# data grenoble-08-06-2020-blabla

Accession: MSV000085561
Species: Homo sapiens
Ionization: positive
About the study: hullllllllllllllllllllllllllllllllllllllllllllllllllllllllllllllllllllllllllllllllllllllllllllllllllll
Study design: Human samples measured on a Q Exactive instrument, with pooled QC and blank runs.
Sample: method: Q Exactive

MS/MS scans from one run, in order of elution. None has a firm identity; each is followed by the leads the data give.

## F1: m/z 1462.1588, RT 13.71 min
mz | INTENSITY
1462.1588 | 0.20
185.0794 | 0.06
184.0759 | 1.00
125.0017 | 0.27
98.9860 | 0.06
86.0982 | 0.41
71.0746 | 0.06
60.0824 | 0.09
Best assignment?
Probably PE O-35:0, C40H82NO7P, as [2M+Na]+. Another ion of the same compound would help confirm this.
Peaks:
m/z 1462.1588 precursor
m/z 184.0759 C12H10NO+

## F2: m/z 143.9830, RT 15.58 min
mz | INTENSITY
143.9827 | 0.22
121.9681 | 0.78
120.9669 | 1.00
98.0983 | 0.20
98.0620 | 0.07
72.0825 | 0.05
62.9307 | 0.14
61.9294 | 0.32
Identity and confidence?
Reads as inorganic or metal-containing ion.

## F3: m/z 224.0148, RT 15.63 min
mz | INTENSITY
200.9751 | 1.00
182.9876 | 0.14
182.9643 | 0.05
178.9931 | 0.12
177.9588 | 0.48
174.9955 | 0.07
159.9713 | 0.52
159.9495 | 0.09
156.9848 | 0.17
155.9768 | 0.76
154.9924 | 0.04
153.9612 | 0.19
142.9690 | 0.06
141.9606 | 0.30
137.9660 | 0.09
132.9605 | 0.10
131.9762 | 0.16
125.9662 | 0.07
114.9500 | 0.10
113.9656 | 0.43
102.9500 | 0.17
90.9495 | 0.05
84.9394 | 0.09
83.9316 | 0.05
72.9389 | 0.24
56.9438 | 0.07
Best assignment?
Reads as inorganic or metal-containing ion.

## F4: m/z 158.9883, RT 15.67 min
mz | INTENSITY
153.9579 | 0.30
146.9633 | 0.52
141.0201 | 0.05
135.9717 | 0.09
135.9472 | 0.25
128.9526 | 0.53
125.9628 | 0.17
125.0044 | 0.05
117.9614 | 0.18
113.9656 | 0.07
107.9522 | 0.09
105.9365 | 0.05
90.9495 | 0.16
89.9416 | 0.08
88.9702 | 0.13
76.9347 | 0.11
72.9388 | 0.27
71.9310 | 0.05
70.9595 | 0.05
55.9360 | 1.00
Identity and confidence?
Reads as inorganic or metal-containing ion.

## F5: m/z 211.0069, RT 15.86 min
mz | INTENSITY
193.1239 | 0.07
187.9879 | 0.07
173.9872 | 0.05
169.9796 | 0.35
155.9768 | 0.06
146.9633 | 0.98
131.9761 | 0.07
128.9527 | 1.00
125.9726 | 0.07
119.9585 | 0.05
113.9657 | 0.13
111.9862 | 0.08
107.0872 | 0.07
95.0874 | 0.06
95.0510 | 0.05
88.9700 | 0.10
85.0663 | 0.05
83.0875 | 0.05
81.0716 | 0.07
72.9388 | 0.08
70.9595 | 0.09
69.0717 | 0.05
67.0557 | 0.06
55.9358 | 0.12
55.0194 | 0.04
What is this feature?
Reads as inorganic or metal-containing ion.

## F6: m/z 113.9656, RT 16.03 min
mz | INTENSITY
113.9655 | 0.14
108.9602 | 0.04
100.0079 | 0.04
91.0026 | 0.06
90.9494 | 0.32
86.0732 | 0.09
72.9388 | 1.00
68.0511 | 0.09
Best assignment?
Reads as inorganic or metal-containing ion. A better scan would help confirm this.

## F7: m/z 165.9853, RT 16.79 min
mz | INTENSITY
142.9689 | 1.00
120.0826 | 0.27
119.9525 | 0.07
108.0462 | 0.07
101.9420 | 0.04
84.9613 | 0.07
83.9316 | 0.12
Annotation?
Reads as inorganic or metal-containing ion.

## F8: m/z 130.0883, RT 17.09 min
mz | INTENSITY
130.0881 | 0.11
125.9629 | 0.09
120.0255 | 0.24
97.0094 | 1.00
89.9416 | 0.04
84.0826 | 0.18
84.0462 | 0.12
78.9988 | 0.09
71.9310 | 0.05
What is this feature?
Neutral losses: CH2O2 to 84.0826, C2H6O to 84.0462.

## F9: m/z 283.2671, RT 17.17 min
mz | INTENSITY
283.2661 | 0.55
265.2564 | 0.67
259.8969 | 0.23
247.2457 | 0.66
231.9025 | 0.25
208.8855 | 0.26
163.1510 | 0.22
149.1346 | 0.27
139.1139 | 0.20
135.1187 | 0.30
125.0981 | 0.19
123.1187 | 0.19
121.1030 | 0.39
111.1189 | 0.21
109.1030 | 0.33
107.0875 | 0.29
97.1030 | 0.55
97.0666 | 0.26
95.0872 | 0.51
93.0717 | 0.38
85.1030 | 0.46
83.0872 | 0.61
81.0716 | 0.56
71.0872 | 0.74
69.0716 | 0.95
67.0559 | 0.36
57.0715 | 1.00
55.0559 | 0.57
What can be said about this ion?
Neutral losses: H2O to 265.2564, 2 H2O to 247.2457.

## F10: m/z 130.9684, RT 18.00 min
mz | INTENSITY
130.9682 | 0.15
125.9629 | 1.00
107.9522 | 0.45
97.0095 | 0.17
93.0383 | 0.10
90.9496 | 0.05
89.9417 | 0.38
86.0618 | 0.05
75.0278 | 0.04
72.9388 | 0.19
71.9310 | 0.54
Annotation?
Reads as inorganic or metal-containing ion.
